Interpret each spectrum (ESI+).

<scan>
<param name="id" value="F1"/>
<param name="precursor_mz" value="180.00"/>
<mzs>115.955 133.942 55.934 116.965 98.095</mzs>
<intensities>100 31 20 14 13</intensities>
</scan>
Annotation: Likely inorganic or metal-containing ion. A better scan would help confirm this. Elutes at 1.5 min.

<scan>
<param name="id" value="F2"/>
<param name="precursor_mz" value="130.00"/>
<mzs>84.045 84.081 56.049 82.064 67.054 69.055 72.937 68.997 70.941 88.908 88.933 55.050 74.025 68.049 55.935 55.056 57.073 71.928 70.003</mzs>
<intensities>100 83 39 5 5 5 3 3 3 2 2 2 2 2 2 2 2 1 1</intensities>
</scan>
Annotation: Likely inorganic or metal-containing ion. A better scan would help confirm this. Elutes at 1.5 min.

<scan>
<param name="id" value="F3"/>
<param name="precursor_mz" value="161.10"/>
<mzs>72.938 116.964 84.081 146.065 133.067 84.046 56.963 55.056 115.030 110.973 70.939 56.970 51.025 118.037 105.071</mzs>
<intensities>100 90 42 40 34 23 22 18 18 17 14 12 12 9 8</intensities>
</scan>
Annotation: Likely inorganic or metal-containing ion. A better scan would help confirm this. Elutes at 1.5 min.

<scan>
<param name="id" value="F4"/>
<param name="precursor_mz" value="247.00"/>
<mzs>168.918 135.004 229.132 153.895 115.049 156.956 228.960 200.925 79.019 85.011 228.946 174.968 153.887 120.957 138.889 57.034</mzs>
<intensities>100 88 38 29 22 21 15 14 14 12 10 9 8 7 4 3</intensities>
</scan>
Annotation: Likely inorganic or metal-containing ion. A better scan would help confirm this. Elutes at 1.6 min.

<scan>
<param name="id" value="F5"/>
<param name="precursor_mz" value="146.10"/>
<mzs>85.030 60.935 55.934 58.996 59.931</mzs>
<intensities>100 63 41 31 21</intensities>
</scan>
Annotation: Likely inorganic or metal-containing ion. A better scan would help confirm this. Elutes at 1.5 min.

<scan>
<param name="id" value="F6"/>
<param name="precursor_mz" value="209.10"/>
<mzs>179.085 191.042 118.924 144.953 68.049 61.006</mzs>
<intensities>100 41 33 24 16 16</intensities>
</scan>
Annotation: Likely inorganic or metal-containing ion. A better scan would help confirm this. Elutes at 1.5 min.

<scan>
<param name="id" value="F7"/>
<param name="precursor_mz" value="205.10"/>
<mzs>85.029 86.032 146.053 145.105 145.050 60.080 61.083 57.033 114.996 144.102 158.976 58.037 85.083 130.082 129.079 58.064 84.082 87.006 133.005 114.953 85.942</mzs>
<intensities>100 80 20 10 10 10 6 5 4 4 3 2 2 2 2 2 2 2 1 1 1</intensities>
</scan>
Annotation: Likely inorganic or metal-containing ion. A better scan would help confirm this. Elutes at 1.5 min.

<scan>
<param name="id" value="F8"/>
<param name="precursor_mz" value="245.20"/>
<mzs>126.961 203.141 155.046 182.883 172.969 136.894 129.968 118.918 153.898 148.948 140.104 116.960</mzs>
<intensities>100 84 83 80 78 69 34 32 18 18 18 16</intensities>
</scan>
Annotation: Likely inorganic or metal-containing ion. A better scan would help confirm this. Elutes at 1.5 min.

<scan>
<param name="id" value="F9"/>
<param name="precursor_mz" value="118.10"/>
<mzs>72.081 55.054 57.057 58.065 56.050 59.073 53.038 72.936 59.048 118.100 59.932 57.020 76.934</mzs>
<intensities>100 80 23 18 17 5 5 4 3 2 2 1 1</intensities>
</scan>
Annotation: No annotation. Elutes at 1.5 min.

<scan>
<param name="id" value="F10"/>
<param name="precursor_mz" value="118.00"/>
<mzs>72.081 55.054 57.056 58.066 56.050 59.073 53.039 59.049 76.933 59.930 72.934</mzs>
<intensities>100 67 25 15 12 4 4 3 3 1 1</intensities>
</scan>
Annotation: Likely inorganic or metal-containing ion. A better scan would help confirm this. Elutes at 1.5 min.

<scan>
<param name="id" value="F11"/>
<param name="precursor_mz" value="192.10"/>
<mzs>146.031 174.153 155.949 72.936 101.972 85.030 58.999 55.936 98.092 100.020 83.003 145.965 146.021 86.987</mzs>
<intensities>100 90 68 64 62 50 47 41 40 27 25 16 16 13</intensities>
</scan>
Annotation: Likely inorganic or metal-containing ion. A better scan would help confirm this. Elutes at 1.5 min.

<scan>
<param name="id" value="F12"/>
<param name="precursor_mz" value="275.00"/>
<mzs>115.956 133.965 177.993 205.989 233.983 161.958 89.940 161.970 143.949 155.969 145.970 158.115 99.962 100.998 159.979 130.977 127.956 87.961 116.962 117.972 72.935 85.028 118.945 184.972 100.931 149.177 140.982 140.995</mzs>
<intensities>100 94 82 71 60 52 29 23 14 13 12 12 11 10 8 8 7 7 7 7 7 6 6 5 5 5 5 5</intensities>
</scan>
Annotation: Likely inorganic or metal-containing ion. Elutes at 1.6 min.

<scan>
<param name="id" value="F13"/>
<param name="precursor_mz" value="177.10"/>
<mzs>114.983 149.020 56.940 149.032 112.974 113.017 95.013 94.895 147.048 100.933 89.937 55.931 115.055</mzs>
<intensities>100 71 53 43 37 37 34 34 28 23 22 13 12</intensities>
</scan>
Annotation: Likely inorganic or metal-containing ion. A better scan would help confirm this. Elutes at 1.5 min.

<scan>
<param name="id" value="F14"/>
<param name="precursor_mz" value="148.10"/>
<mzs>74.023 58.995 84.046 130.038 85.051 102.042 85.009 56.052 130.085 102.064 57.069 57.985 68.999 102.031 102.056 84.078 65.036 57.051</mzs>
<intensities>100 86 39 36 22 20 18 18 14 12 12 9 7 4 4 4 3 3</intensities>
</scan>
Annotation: Likely inorganic or metal-containing ion. A better scan would help confirm this. Elutes at 1.5 min.

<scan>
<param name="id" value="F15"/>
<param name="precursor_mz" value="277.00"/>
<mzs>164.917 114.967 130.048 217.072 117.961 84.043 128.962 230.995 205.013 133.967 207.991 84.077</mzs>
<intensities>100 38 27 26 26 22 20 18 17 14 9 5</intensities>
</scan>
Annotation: Likely inorganic or metal-containing ion. A better scan would help confirm this. Elutes at 1.5 min.

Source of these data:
Sample origin: Mus musculus
Acquired on: ABI Sciex 5600 TripleTOF
Genotype: Ahr heterozygous (Ahr+/-)
Material: serum
Treatment: none (chow diet)
Sample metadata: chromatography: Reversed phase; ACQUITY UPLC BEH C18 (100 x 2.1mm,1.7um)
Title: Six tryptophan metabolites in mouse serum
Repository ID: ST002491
